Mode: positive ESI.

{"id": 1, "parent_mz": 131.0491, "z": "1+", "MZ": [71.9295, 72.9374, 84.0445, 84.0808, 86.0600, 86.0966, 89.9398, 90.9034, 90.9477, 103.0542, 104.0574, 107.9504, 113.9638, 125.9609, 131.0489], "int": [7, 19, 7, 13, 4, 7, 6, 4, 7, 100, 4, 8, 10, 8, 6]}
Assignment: Neutral losses: CO to 103.0542. By mass alone: 103.0542 C8H7+, 84.0808 C5H10N+. No confident formula. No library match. Elutes at 0.5 min.

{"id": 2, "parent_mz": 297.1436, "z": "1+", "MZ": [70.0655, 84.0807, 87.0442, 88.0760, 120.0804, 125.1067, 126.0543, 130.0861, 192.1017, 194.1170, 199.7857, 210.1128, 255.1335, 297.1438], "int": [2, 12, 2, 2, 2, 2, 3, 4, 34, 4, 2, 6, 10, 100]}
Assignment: Likely formula C14H20N2O5 ([M+H]+, ion C14H21N2O5+). Class: Carboxylic acids and derivatives. Elutes at 0.5 min.
Peak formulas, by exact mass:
  297.1438: precursor
  255.1335: C12H19N2O4+
  210.1128: C11H16NO3+
  194.1170: C11H16NO2+
  192.1017: C11H14NO2+
  130.0861: C6H12NO2+
  126.0543: C6H8NO2+
  125.1067: C7H13N2+
  120.0804: C8H10N+
  88.0760: C4H10NO+
  87.0442: C4H7O2+
  84.0807: C5H10N+
  70.0655: C4H8N+
Chance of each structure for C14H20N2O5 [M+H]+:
  CC(=O)NC(CCCCn1cc(O)c(=O)cc1C)C(=O)O (in silico), p=0.10
  CC(=O)NC(CCCCn1ccc(=O)c(O)c1C)C(=O)O (in silico), p=0.05
  CC(=O)NC(CCCCNCC(=O)c1ccco1)C(=O)O (in silico), p=0.03
  none of these, p=0.82

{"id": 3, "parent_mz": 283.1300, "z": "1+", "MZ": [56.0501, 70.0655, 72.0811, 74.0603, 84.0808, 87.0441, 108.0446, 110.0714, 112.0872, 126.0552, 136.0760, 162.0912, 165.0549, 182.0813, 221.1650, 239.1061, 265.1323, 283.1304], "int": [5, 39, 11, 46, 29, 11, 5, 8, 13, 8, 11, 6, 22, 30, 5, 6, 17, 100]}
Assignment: By mass alone: 136.0760 C8H10NO+, 126.0552 C6H8NO2+, 112.0872 C5H10N3+, 110.0714 C5H8N3+, 108.0446 C6H6NO+, 87.0441 C4H7O2+, 84.0808 C5H10N+, 74.0603 C3H8NO+, 72.0811 C4H10N+, 70.0655 C4H8N+, 56.0501 C3H6N+. Often a marker: 136.0760 (tyrosine immonium), 110.0714 (histidine immonium), 84.0808 (lysine or pipecolate immonium); isomers are possible. No confident formula. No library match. Elutes at 0.5 min.

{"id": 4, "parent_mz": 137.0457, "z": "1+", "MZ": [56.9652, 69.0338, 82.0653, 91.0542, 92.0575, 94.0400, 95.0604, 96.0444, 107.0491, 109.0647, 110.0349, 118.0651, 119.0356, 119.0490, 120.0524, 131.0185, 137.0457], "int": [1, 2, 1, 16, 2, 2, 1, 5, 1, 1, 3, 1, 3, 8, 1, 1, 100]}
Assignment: Composition C5H5N4O+; not identified further. Elutes at 0.3 min.

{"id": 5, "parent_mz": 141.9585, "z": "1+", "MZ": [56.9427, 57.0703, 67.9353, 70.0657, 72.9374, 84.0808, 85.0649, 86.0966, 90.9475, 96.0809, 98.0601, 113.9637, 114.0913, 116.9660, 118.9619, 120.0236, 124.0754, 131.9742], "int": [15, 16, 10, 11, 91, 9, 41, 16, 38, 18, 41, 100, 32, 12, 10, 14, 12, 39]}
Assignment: Reads as iron adduct ion (FeC3H4NO2+). Elutes at 0.5 min.

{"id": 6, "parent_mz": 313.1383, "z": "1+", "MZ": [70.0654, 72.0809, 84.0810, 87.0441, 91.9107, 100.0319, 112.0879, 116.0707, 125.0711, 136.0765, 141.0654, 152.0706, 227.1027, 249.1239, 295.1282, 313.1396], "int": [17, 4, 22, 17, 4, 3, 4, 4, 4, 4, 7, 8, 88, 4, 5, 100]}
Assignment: Ion formula probably C14H21N2O6+. Elutes at 0.5 min.
Peak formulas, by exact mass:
  313.1396: precursor
  295.1282: C14H19N2O5+
  249.1239: C13H17N2O3+
  227.1027: C10H15N2O4+
  152.0706: C8H10NO2+
  141.0654: C6H9N2O2+
  136.0765: C8H10NO+
  125.0711: C6H9N2O+
  116.0707: C5H10NO2+
  87.0441: C4H7O2+
  84.0810: C5H10N+
  72.0809: C4H10N+
  70.0654: C4H8N+

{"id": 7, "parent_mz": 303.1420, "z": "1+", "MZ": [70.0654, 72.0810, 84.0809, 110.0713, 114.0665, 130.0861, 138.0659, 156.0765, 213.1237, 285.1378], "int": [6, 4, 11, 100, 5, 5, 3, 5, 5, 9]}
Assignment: By mass alone: 156.0765 C6H10N3O2+, 110.0713 C5H8N3+, 84.0809 C5H10N+, 70.0654 C4H8N+. Often a marker: 110.0713 (histidine immonium); isomers are possible. No confident formula. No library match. Elutes at 0.4 min.

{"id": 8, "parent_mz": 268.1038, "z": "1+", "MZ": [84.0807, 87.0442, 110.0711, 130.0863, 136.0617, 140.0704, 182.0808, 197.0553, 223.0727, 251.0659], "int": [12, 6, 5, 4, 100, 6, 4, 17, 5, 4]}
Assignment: Tentatively Adenosine, Nc1ncnc2c1ncn2C1OC(CO)C(O)C1O (C10H13N5O4, [M+H]+). Class: Purine nucleosides. Elutes at 0.4 min.
Peak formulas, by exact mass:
  197.0553: C8H9N2O4+
  140.0704: C7H10NO2+
  136.0617: C5H6N5+
  130.0863: C6H12NO2+
  110.0711: C5H8N3+
  87.0442: C4H7O2+
  84.0807: C5H10N+
Chance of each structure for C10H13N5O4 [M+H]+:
  Adenosine, Nc1ncnc2c1ncn2C1OC(CO)C(O)C1O, p=0.69
  none of these, p=0.31

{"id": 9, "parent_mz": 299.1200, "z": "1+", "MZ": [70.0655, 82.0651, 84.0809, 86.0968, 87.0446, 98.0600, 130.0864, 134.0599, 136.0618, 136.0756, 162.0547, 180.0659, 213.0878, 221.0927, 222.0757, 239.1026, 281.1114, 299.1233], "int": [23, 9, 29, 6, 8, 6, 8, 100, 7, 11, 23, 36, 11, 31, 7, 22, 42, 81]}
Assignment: By mass alone: 136.0756 C8H10NO+, 136.0618 C5H6N5+, 130.0864 C6H12NO2+, 98.0600 C5H8NO+, 87.0446 C4H7O2+, 86.0968 C5H12N+, 84.0809 C5H10N+, 82.0651 C5H8N+, 70.0655 C4H8N+. Often a marker: 84.0809 (lysine or pipecolate immonium), 70.0655 (proline immonium); isomers are possible. Tentative formulas, best first: C11H20N2NaO6+ (88% of fragment height). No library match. Elutes at 0.4 min.

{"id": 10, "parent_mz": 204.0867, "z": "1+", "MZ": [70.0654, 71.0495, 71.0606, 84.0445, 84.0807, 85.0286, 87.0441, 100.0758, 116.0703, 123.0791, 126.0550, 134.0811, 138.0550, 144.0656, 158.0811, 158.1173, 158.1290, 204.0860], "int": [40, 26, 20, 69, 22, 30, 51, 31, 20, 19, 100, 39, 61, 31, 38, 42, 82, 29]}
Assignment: Composition C8H14NO5+; not identified further. Elutes at 0.4 min.
Peak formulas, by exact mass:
  204.0860: precursor
  158.0811: C7H12NO3+
  144.0656: C6H10NO3+
  138.0550: C7H8NO2+
  134.0811: C5H12NO3+
  126.0550: C6H8NO2+
  116.0703: C5H10NO2+
  100.0758: C5H10NO+
  87.0441: C4H7O2+
  85.0286: C4H5O2+
  84.0807: C5H10N+
  84.0445: C4H6NO+
  71.0495: C4H7O+
  70.0654: C4H8N+
Chance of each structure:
  N-acetylglucosamine, CC(=O)NC1C(O)OC(CO)C(O)C1O as [M+H-H2O]+, p=0.20
  CC1=NC2C(O1)OC(CO)C(O)C2O as [M+H]+, p=0.08
  N2-Acetyl-aminoadipate, CC(=O)NC(CCCC(=O)O)C(=O)O as [M+H]+, p=0.06
  2-Acetamidoglucal, CC(=O)NC1=COC(CO)C(O)C1O as [M+H]+, p=0.05
  CC(=O)NC1C2OCC(O2)C(O)C1O as [M+H]+, p=0.04
  none of these, p=0.57

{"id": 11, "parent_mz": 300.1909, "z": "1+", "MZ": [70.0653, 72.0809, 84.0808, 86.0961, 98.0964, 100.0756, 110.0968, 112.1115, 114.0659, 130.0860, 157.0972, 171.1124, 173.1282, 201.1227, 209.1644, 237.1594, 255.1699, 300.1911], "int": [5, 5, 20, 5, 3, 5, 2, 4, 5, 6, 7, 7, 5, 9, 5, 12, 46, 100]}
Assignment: Ion formula probably C14H26N3O4+. A better scan would help confirm this. Elutes at 0.5 min.
Peak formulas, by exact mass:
  300.1911: precursor
  255.1699: C13H23N2O3+
  237.1594: C13H21N2O2+
  209.1644: C12H21N2O+
  201.1227: C9H17N2O3+
  173.1282: C8H17N2O2+
  171.1124: C8H15N2O2+
  157.0972: C7H13N2O2+
  130.0860: C6H12NO2+
  114.0659: C4H8N3O+
  112.1115: C7H14N+
  110.0968: C7H12N+
  100.0756: C5H10NO+
  98.0964: C6H12N+
  86.0961: C5H12N+
  84.0808: C5H10N+
  72.0809: C4H10N+
  70.0653: C4H8N+

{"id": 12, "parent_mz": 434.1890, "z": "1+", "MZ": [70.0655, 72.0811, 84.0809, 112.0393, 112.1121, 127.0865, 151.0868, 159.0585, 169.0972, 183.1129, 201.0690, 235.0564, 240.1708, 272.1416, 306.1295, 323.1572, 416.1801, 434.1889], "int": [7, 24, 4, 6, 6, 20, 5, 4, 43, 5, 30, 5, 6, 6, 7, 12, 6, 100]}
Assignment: Likely formula C17H31N5O4S2 ([M+H]+, ion C17H32N5O4S2+). Class: Carboxylic acids and derivatives. Elutes at 0.4 min.
Peak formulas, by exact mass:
  434.1889: precursor
  416.1801: C17H30N5O3S2+
  323.1572: C12H27N4O2S2+
  306.1295: C12H24N3O2S2+
  240.1708: C12H22N3O2+
  235.0564: C8H15N2O2S2+
  183.1129: C9H15N2O2+
  169.0972: C8H13N2O2+
  159.0585: C6H11N2OS+
  151.0868: C8H11N2O+
  127.0865: C6H11N2O+
  112.1121: C7H14N+
  112.0393: C5H6NO2+
  84.0809: C5H10N+
  72.0811: C4H10N+
  70.0655: C4H8N+

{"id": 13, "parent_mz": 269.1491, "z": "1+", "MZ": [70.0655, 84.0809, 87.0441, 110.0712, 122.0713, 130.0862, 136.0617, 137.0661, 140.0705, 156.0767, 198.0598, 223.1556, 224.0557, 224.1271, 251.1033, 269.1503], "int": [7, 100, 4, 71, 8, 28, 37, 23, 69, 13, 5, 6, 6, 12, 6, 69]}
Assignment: Ion formula probably C13H21N2O4+. This ion alone may not settle the call. Elutes at 0.4 min.
Peak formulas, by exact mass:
  269.1503: precursor
  224.1271: C12H18NO3+
  140.0705: C7H10NO2+
  130.0862: C6H12NO2+
  87.0441: C4H7O2+
  84.0809: C5H10N+
  70.0655: C4H8N+

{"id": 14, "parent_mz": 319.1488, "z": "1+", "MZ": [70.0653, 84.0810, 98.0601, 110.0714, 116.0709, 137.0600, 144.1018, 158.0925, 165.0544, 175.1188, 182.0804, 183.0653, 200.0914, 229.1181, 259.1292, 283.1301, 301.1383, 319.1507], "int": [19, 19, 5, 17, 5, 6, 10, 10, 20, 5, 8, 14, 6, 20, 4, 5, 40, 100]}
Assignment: Neutral losses: H2O to 301.1383, C2H4O2 to 259.1292, C8H13NO5 to 116.0709. By mass alone: 158.0925 C6H12N3O2+, 144.1018 C7H14NO2+, 137.0600 C8H9O2+, 116.0709 C5H10NO2+, 110.0714 C5H8N3+, 98.0601 C5H8NO+, 84.0810 C5H10N+, 70.0653 C4H8N+. Often a marker: 110.0714 (histidine immonium), 84.0810 (lysine or pipecolate immonium), 70.0653 (proline immonium); isomers are possible. No confident formula. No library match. Elutes at 0.4 min.

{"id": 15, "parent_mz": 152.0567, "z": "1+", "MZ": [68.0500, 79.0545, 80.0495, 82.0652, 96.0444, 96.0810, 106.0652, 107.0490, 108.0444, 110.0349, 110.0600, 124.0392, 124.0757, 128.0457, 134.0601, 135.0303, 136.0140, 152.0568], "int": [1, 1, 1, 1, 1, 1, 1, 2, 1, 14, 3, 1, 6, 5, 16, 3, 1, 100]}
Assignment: Composition C5H6N5O+; not identified further. Elutes at 0.4 min.

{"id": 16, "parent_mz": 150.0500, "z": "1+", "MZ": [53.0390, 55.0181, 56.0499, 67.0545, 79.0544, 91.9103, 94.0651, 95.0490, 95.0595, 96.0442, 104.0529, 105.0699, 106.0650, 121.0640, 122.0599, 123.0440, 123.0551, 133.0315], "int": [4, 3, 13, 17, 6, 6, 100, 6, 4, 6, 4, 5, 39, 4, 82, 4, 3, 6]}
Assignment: By mass alone: 79.0544 C6H7+. No confident formula. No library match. Elutes at 0.4 min.

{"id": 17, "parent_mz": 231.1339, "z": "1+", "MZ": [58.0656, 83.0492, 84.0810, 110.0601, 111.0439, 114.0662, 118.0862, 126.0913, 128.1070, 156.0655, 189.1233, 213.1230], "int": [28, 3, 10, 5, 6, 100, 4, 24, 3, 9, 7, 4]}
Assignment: Ion formula probably C10H19N2O4+. Elutes at 0.5 min.

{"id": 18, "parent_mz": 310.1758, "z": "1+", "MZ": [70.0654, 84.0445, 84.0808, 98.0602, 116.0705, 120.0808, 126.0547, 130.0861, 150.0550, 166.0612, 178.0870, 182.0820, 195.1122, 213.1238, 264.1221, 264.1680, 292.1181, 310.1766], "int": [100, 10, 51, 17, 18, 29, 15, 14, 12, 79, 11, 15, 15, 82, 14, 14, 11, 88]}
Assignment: Tentatively Pro-Pro-Pro, O=C(O)C1CCCN1C(=O)C1CCCN1C(=O)C1CCCN1 or a related isomer (C15H23N3O4, [M+H]+). Elutes at 0.5 min.
Peak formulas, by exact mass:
  310.1766: precursor
  264.1221: C14H18NO4+
  213.1238: C10H17N2O3+
  195.1122: C10H15N2O2+
  182.0820: C9H12NO3+
  178.0870: C10H12NO2+
  166.0612: C7H8N3O2+
  150.0550: C8H8NO2+
  130.0861: C6H12NO2+
  126.0547: C6H8NO2+
  120.0808: C8H10N+
  116.0705: C5H10NO2+
  98.0602: C5H8NO+
  84.0808: C5H10N+
  84.0445: C4H6NO+
  70.0654: C4H8N+
Chance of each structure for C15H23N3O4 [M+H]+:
  Pro-Pro-Pro, O=C(O)C1CCCN1C(=O)C1CCCN1C(=O)C1CCCN1, p=0.58
  none of these, p=0.42

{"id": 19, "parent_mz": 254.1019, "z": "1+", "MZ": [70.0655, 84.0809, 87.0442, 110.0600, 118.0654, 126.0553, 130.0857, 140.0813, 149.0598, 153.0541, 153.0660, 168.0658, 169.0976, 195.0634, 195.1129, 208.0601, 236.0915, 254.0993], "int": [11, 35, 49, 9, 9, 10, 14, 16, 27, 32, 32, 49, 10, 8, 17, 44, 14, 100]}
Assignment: Neutral losses: H2O to 236.0915, C2H6O to 208.0601. Tentative formulas, best first: C12H16NO5+ (74% of fragment height). Top candidate: [M+H]+ of C12H15NO5. Under C12H16NO5+: main product ions: 236.0915 C12H14NO4+, 208.0601 C10H10NO4+, 168.0658 C8H10NO3+, 153.0541 C8H9O3+, 149.0598 C9H9O2+, 130.0857 C6H12NO2+, 126.0553 C6H8NO2+, 118.0654 C8H8N+, 110.0600 C6H8NO+, 87.0442 C4H7O2+, 84.0809 C5H10N+, 70.0655 C4H8N+. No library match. Elutes at 0.4 min.

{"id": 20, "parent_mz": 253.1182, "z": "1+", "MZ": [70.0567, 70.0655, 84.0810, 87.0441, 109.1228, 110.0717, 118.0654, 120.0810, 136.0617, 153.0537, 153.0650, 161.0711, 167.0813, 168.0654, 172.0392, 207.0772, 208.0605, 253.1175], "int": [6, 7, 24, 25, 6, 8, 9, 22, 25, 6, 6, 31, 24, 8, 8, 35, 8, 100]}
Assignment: Likely formula C12H16N2O4 ([M+H]+, ion C12H17N2O4+). Elutes at 0.5 min.
Peak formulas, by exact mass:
  253.1175: precursor
  208.0605: C10H10NO4+
  207.0772: C10H11N2O3+
  172.0392: C10H6NO2+
  168.0654: C8H10NO3+
  167.0813: C8H11N2O2+
  161.0711: C9H9N2O+
  153.0650: C7H9N2O2+
  153.0537: C8H9O3+
  120.0810: C8H10N+
  118.0654: C8H8N+
  87.0441: C4H7O2+
  84.0810: C5H10N+
  70.0655: C4H8N+

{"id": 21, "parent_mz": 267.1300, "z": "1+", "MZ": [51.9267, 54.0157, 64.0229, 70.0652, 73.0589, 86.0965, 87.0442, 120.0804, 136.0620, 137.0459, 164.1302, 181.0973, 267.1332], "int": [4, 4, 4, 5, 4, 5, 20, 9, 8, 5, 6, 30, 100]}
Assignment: By mass alone: 136.0620 C5H6N5+, 87.0442 C4H7O2+, 86.0965 C5H12N+, 70.0652 C4H8N+. Often a marker: 136.0620 (protonated adenine), 86.0965 (leucine or isoleucine immonium), 70.0652 (proline immonium); isomers are possible. No confident formula. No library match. Elutes at 0.5 min.

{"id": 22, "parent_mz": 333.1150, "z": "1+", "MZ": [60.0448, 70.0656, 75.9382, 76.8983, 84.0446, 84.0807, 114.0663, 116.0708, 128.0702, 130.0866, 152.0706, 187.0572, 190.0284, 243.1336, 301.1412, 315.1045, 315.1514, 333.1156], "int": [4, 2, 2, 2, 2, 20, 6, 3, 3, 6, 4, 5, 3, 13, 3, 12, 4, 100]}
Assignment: Neutral losses: H2O to 315.1045, C6H10O4 to 187.0572. By mass alone: 152.0706 C8H10NO2+, 130.0866 C6H12NO2+, 116.0708 C5H10NO2+, 114.0663 C4H8N3O+, 84.0807 C5H10N+, 84.0446 C4H6NO+, 70.0656 C4H8N+, 60.0448 C2H6NO+. Often a marker: 84.0807 (lysine or pipecolate immonium); isomers are possible. No confident formula. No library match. Elutes at 0.4 min.

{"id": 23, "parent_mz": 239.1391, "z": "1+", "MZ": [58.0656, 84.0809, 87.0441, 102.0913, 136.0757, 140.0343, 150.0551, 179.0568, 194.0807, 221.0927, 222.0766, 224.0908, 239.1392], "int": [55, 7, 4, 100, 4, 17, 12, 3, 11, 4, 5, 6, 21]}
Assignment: Likely formula C12H18N2O3 ([M+H]+, ion C12H19N2O3+). A better scan would help confirm this. Elutes at 0.4 min.
Peak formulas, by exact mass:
  239.1392: precursor
  194.0807: C10H12NO3+
  150.0551: C8H8NO2+
  140.0343: C6H6NO3+
  136.0757: C8H10NO+
  102.0913: C5H12NO+
  84.0809: C5H10N+
  58.0656: C3H8N+

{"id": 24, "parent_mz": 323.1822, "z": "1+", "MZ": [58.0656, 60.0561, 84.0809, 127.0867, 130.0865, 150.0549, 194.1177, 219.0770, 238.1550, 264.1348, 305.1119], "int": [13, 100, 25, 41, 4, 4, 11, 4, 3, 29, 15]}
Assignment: Ion formula probably C14H23N6O3+. Elutes at 0.4 min.
Peak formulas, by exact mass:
  264.1348: C13H18N3O3+
  219.0770: C11H11N2O3+
  194.1177: C11H16NO2+
  130.0865: C6H12NO2+
  127.0867: C6H11N2O+
  84.0809: C5H10N+
  58.0656: C3H8N+

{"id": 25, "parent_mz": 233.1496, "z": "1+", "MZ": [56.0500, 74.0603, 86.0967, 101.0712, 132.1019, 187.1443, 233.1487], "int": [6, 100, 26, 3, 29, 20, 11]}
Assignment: Likely formula C10H20N2O4 ([M+H]+, ion C10H21N2O4+). Class: Carboxylic acids and derivatives. Elutes at 0.5 min.
Peak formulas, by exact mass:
  233.1487: precursor
  187.1443: C9H19N2O2+
  132.1019: C6H14NO2+
  86.0967: C5H12N+
  74.0603: C3H8NO+
  56.0500: C3H6N+
Chance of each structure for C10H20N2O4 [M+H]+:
  Threonylleucine, CC(C)CC(NC(=O)C(N)C(C)O)C(=O)O, p=0.30
  Thr-Ile, CCC(C)C(NC(=O)C(N)C(C)O)C(=O)O, p=0.10
  none of these, p=0.60

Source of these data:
Sample origin: Mus musculus
MS platform: Q Exactive
Sample: setting: chronic disruption of rhythms; strain: C57BL/6N; treatment: heat-killed Mycobacterium vaccae immunization (vs vehicle); method: C18 reverse phase, positive mode, Q Exactive; time: day 48; social defeat: SD; material: feces; latitude and longitude as deposited: 40.10 N, 107.25 W
Dataset: ONR Primary - Stool
MassIVE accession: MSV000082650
